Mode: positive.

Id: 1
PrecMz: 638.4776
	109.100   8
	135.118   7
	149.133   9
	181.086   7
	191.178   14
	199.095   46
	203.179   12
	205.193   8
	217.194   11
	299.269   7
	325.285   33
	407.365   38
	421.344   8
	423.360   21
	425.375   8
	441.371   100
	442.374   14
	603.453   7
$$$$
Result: Tentative composition C40H64NO5+. Elutes at 15.7 min.

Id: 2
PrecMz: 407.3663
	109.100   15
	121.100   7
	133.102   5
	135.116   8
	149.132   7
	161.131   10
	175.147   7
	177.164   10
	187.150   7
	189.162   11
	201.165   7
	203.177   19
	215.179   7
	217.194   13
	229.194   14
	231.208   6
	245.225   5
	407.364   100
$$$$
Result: Composition C30H47+; not identified further. Elutes at 15.2 min.
Chance of each structure for C30H50O2 [M+H-2H2O]+: 13% Betulin, C=C(C)C1CCC2(CO)CCC3(C)C(CCC4C5(C)CCC(O)C(C)(C)C5CCC43C)C12; 87% something else

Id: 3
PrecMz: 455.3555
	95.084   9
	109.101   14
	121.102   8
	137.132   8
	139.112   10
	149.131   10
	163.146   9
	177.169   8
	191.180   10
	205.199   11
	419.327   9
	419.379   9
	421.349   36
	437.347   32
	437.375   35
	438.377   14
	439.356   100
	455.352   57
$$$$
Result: Mass differences fit H2O to 437.347. Composition C30H47O3+; not identified further. Elutes at 15.5 min.

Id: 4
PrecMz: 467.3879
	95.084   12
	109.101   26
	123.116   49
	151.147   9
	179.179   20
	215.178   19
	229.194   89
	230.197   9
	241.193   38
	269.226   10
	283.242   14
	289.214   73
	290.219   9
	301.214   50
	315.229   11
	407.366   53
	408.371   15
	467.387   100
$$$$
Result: Mass differences fit C2H4O2 to 407.366. Composition C32H51O2+; not identified further. A better scan would help confirm this. Elutes at 15.4 min.

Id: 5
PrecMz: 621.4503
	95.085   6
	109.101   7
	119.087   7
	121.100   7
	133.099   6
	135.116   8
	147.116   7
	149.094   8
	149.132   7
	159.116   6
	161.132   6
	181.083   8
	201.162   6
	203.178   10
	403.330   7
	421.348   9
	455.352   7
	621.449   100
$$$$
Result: Tentative formulas, best first: C40H61O5+ (90% of fragment height). Elutes at 15.0 min.

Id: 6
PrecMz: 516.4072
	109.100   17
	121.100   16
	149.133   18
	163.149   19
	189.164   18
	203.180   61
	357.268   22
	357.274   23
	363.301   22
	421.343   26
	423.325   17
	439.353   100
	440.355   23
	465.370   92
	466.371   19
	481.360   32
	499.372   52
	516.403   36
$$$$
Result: Main product ions: 499.372 C32H51O4+, 439.353 C30H47O2+, 423.325 C29H43O2+, 421.343 C30H45O+, 357.274 C24H37O2+, 109.100 C8H13+. Tentative composition C32H54NO4+. Elutes at 14.8 min.
Chance of each structure for C32H50O4 [M+NH4]+: 13% 2a-Acetoxy-3,22-stictandione, CC(=O)OC1CC2(C)C(CCC3(C)C2CCC2C4(C)CCC(C)(C)C(=O)C4CCC23C)C(C)(C)C1=O; 87% something else

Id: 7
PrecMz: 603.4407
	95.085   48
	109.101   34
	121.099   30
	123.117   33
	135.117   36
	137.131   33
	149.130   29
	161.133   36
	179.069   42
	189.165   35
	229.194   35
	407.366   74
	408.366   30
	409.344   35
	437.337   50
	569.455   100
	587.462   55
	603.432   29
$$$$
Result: Tentative composition C38H60NaO4+. This ion alone may not settle the call. Elutes at 15.0 min.

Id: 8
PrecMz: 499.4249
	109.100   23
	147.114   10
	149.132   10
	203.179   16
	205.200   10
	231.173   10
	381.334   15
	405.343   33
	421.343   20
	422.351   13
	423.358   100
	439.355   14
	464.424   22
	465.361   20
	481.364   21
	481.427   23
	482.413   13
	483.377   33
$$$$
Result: Tentative composition C32H55N2O2+. This ion alone may not settle the call. Elutes at 15.5 min.

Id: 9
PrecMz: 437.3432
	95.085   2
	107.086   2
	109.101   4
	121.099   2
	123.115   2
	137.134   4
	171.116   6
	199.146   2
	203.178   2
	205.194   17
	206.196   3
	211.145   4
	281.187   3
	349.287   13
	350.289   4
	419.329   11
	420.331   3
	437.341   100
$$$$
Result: Mass differences fit H2O to 419.329. Tentative composition C28H46NaO2+. This ion alone may not settle the call. Elutes at 14.8 min.

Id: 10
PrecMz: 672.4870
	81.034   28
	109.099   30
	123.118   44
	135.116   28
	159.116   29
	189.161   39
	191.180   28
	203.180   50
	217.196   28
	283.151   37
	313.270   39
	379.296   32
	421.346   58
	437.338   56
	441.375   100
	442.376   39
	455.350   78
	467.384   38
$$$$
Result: Tentative formulas, best first: C40H66NO7+ (95% of fragment height). Elutes at 15.2 min.

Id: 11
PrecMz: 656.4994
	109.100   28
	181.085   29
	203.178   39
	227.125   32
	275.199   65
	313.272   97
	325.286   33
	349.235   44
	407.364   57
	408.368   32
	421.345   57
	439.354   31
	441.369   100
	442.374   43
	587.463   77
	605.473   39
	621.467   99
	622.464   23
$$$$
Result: Tentative composition C39H66N3O5+. Elutes at 15.3 min.

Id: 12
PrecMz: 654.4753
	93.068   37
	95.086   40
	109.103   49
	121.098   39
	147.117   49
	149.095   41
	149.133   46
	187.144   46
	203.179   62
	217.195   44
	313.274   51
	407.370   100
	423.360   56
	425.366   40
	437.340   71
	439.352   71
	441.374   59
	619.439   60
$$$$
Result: Mass differences fit H2O + NH3 to 619.439. Tentative composition C40H64NO6+. This ion alone may not settle the call. Elutes at 15.6 min.

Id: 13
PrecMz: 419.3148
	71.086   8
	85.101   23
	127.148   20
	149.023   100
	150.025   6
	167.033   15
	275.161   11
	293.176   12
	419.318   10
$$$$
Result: Fragments: 149.023 C8H5O3+, 85.101 C6H13+. [M+H]+ of C26H42O4; a weak lead is Diisononyl phthalate, CC(C)CCCCCCOC(=O)c1ccccc1C(=O)OCCCCCCC(C)C or something close to it. Likely class: Benzene and substituted derivatives. Elutes at 15.6 min.
Chance of each structure for C26H42O4 [M+H]+: 56% Diisononyl phthalate, CC(C)CCCCCCOC(=O)c1ccccc1C(=O)OCCCCCCC(C)C; 8% Bis(3,5,5-trimethylhexyl) phthalate, CC(CCOC(=O)c1ccccc1C(=O)OCCC(C)CC(C)(C)C)CC(C)(C)C; 36% something else

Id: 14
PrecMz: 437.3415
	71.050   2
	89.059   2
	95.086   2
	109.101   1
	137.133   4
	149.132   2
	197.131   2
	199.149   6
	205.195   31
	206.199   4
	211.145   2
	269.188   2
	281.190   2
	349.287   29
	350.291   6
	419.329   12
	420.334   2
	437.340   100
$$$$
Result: Mass differences fit H2O to 419.329. Assigned ions: 349.287 C26H37+, 205.195 C15H25+. Tentative composition C30H45O2+. Elutes at 15.0 min.

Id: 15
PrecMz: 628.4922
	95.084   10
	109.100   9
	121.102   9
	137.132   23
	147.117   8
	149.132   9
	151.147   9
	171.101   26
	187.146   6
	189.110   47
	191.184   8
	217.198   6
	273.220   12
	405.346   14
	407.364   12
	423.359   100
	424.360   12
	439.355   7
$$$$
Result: Assigned ions: 423.359 C30H47O+, 189.110 C9H17O4+. C39H66NO5+; most likely C39H62O5 as [M+NH4]+. No structure assigned. Likely class: Prenol lipids. Elutes at 15.8 min.

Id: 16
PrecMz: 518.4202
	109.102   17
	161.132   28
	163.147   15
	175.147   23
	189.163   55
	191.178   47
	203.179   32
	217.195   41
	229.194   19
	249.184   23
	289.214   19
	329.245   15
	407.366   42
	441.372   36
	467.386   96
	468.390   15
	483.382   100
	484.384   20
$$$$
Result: Mass differences fit H2O + NH3 to 483.382. C32H56NO4+; most likely C32H52O4 as [M+NH4]+. No structure assigned. Elutes at 15.2 min.

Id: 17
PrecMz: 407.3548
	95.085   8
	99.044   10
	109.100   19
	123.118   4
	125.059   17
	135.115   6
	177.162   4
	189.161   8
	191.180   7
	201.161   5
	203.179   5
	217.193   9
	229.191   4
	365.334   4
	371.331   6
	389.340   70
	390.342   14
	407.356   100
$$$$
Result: Mass differences fit H2O to 389.340. Tentative formulas, best first: C26H47O3+ (79% of fragment height). Assuming C26H47O3+: fragments: 389.340 C26H45O2+, 109.100 C8H13+. Elutes at 15.8 min.

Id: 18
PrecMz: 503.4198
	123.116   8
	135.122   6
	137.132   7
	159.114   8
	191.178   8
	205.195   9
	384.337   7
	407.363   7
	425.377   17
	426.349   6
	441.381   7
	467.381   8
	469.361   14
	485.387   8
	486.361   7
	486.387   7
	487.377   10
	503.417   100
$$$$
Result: Tentative composition C31H55N2O3+. A better scan would help confirm this. Elutes at 14.9 min.

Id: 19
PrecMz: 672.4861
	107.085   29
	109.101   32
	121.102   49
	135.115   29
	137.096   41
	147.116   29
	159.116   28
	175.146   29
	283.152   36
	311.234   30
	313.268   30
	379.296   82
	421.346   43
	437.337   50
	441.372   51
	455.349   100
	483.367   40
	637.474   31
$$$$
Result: Tentative formulas, best first: C40H66NO7+ (96% of fragment height); C37H70NO7S+ (96% of fragment height). Elutes at 15.1 min.

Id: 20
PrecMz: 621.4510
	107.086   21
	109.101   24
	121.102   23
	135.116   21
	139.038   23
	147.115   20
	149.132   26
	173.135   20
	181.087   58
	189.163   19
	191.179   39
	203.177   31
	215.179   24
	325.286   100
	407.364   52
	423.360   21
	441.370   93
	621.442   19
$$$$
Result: Tentative composition C40H61O5+. Elutes at 15.7 min.

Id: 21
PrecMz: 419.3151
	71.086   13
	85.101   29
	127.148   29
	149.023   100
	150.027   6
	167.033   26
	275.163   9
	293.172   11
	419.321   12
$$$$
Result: [M+H]+ of C26H42O4; a weak lead is Diisononyl phthalate, CC(C)CCCCCCOC(=O)c1ccccc1C(=O)OCCCCCCC(C)C or something close to it. Likely class: Benzene and substituted derivatives. Elutes at 15.4 min.
Chance of each structure for C26H42O4 [M+H]+: 55% Diisononyl phthalate, CC(C)CCCCCCOC(=O)c1ccccc1C(=O)OCCCCCCC(C)C; 8% Bis(3,5,5-trimethylhexyl) phthalate, CC(CCOC(=O)c1ccccc1C(=O)OCCC(C)CC(C)(C)C)CC(C)(C)C; 37% something else

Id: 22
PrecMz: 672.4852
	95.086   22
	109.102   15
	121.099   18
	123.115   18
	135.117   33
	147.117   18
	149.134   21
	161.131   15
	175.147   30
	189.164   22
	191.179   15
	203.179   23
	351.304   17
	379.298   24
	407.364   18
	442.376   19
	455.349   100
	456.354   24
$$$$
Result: Fragment formulas: 455.349 C30H47O3+, 379.298 C27H39O+, 175.147 C13H19+, 95.086 C7H11+. C40H66NO7+; most likely C40H62O7 as [M+NH4]+. No structure assigned. Elutes at 15.4 min.

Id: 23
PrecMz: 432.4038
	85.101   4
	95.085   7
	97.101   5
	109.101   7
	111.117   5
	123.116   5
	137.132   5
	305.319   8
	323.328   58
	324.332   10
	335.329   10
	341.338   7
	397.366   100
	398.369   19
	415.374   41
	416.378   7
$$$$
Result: Mass differences fit NH3 to 415.374, H2O + NH3 to 397.366. Assigned ions: 397.366 C25H49O3+, 323.328 C22H43O+. Likely the lipid MG 22:0 (C25H50O4, [M+NH4]+). Elutes at 15.7 min.

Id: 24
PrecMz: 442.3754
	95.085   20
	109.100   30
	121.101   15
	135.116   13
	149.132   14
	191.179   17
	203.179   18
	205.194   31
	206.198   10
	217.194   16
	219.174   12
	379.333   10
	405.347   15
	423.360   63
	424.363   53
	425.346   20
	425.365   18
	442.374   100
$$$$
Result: Mass differences fit H2O to 424.363. Composition C30H49O2+; not identified further. What was isolated is the M+1 isotope of that ion. Elutes at 15.1 min.

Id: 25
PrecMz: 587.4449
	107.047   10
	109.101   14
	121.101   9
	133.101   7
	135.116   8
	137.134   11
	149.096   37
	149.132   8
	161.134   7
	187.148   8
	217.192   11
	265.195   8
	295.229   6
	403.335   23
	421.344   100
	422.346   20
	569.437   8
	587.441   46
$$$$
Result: Fragment formulas: 421.344 C30H45O+, 403.335 C30H43+, 149.096 C10H13O+, 137.134 C10H17+, 109.101 C8H13+, 107.047 C7H7O+. Tentative composition C40H59O3+. Elutes at 15.2 min.

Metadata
Source given for the study: eudicotyledons
Instrument: Maxis II q-TOF
Preparation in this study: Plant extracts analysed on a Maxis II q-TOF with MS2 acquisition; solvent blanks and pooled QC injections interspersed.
Title: Various plant parts
